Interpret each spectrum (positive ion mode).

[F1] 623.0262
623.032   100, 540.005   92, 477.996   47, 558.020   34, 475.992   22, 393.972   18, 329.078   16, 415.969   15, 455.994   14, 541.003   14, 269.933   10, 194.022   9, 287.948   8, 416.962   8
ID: Reads as inorganic or metal-containing ion. RT 800 s.

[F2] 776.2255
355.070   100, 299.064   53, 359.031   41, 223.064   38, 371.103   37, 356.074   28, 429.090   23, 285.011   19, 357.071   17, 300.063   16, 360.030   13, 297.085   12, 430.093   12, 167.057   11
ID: Reads as siloxane background ion. RT 803 s.

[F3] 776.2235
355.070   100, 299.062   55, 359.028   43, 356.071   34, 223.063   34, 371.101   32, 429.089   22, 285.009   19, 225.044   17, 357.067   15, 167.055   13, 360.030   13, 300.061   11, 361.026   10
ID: Reads as siloxane background ion. RT 805 s.

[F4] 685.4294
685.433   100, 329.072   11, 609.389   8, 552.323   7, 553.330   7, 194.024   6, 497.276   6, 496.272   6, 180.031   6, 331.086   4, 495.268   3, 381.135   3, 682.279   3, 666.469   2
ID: Tentative composition C42H63NaO4P+. Another ion of the same compound would help confirm this. RT 805 s.

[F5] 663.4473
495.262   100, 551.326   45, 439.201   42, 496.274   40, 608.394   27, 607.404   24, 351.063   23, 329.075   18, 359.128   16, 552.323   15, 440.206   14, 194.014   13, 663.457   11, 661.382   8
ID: Tentative composition C42H64O4P+. This scan alone may not settle the call. RT 808 s.
Peaks:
663.457: C42H64O4P+ precursor
551.326: C34H48O4P+
495.262: C30H40O4P+
439.201: C26H32O4P+
Structure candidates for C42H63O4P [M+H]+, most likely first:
Tris(2,4-di-tert-butylphenyl)phosphate, CC(C)(C)c1ccc(OP(=O)(Oc2ccc(C(C)(C)C)cc2C(C)(C)C)Oc2ccc(C(C)(C)C)cc2C(C)(C)C)c(C(C)(C)C)c1: 23%
something else: 77%

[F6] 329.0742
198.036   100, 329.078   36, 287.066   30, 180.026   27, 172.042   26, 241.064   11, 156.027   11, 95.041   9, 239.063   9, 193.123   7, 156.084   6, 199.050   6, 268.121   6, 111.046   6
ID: Formula candidates: C14H12F3N2O4+ 0.16. Neutral losses: C2H2O to 287.066. RT 811 s.

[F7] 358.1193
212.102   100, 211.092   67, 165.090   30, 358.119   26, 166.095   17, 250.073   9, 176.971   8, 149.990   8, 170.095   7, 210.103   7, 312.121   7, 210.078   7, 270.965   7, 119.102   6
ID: No annotation. RT 873 s.

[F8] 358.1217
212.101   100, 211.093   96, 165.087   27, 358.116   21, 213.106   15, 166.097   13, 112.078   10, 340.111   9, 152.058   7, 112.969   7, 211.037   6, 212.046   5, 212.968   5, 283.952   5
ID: Formula candidates: C12H21N3NaO8+ 0.32; C14H20N3O8+ 0.13. RT 879 s.

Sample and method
Organism listed for the study: Colostethus panamansis
Mass spectrometer: maXis
Extract: ethyl acetate
Medium: R2A broth
Setting: ventral skin
Dataset: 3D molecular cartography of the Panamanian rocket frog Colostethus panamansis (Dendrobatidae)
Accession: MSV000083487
